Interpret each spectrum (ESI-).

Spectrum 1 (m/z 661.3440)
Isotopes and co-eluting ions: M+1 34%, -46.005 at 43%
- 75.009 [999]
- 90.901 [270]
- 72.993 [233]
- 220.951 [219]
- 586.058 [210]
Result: Unknown. Retention time: 10.2 min. Collision energy 30.

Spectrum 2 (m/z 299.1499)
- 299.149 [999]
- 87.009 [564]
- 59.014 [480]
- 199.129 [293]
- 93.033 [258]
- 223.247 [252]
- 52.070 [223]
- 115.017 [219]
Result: Composition C15H23O6-; not identified further. This scan alone may not settle the call. The spectrum may be mixed. Retention time: 10.3 min. Collision energy 30.

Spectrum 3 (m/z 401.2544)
- 59.014 [999] C2H3O2-
- 247.249 [205]
- 160.933 [166]
- 115.846 [157]
Result: Tentative composition C21H37O7-. Another ion of the same compound would help confirm this. Estimated probability 0.63. The spectrum may be mixed. Retention time: 10.2 min. Collision energy 30.

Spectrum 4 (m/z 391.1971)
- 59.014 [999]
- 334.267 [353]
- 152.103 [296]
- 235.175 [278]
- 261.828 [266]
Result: Tentative composition C18H31O9-. This scan alone may not settle the call. The spectrum may be mixed. Retention time: 10.3 min. Collision energy 30.

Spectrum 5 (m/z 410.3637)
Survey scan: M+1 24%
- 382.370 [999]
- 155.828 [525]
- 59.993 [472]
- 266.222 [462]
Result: Composition C25H48NO3-; not identified further. Some main peaks are unassigned, so the spectrum may be mixed. Retention time: 10.3 min. Collision energy 30.

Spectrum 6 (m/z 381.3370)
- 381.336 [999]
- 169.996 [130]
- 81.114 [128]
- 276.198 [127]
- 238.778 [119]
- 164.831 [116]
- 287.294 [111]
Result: Composition C24H45O3-; not identified further. This scan alone may not settle the call. The spectrum may be mixed. Retention time: 10.3 min. Collision energy 30.

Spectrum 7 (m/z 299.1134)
- 59.014 [999] C2H3O2-
- 87.009 [968] C3H3O3-
- 299.114 [691] C14H19O7- precursor
- 73.030 [689] C3H5O2-
- 258.899 [532]
- 113.062 [520] C6H9O2-
- 237.116 [516]
Result: Tentative composition C14H19O7-. Estimated probability 0.64. The spectrum may be mixed. Retention time: 10.2 min. Collision energy 30.

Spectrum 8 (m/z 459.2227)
- 59.014 [999] C2H3O2-
- 97.066 [268] C6H9O-
- 101.025 [217] C4H5O3-
- 80.947 [197]
- 360.742 [196]
- 372.314 [189]
- 231.220 [182]
Result: Tentative composition C22H35O10-. This scan alone may not settle the call. Estimated probability 0.83. The spectrum may be mixed. Retention time: 10.3 min. Collision energy 30.

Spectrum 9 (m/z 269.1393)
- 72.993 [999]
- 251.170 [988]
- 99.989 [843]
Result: Tentative composition C14H21O5-. This scan alone may not settle the call. The spectrum may be mixed. Retention time: 10.3 min. Collision energy 30.

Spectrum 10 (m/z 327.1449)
- 59.014 [999] C2H3O2-
- 50.059 [469]
- 62.985 [364]
Result: Tentative composition C16H23O7-. Estimated probability 0.54. The spectrum may be mixed. Retention time: 10.3 min. Collision energy 30.

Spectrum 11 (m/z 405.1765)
- 59.014 [999] C2H3O2-
- 214.263 [170]
- 54.822 [146]
- 54.827 [143]
Result: Composition C18H29O10-; not identified further. This scan alone may not settle the call. Estimated probability 0.92. The spectrum may be mixed. Retention time: 10.2 min. Collision energy 30.

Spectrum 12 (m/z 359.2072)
- 59.014 [999] C2H3O2-
- 87.009 [218] C3H3O3-
- 100.765 [122]
- 108.179 [119]
- 70.831 [108]
- 97.720 [107]
- 119.421 [101]
Result: Tentative composition C18H31O7-. Estimated probability 0.90. The spectrum may be mixed. Retention time: 10.3 min. Collision energy 30.

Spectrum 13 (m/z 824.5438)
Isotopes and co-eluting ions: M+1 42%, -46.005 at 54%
- 305.249 [999] C20H33O2-
- 281.249 [458] C18H33O2-
- 824.553 [146]
- 319.362 [66]
- 750.898 [61]
- 103.859 [59]
- 192.034 [58]
- 435.034 [55]
- 106.127 [55]
Result: Tentative composition C43H80NNaO10P-. Another ion of the same compound would help confirm this. Estimated probability 0.76. Retention time: 10.3 min. Collision energy 30.

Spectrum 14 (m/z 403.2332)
- 59.014 [999] C2H3O2-
- 97.066 [313] C6H9O-
- 113.061 [194] C6H9O2-
- 160.658 [160]
- 108.524 [143]
- 209.505 [139]
- 140.279 [138]
Result: Composition C20H35O8-; not identified further. Estimated probability 0.97. The spectrum may be mixed. Retention time: 10.2 min. Collision energy 30.

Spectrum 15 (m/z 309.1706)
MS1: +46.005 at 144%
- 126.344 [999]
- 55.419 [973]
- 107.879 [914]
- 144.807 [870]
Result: Tentative composition C17H25O5-. Another ion of the same compound would help confirm this. Some main peaks are unassigned, so the spectrum may be mixed. Retention time: 10.2 min. Collision energy 30.

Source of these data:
Organism or sample type: Caenorhabditis elegans
Mass spectrometer: Thermo Orbitrap ID-X Tribrid
Genotype: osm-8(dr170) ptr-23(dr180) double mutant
Material: whole worms (day 1 adults)
Medium: NGM plates with OP50, 51 mM NaCl
Method: negative mode lipidomics, C18
Time: day 1 adult
This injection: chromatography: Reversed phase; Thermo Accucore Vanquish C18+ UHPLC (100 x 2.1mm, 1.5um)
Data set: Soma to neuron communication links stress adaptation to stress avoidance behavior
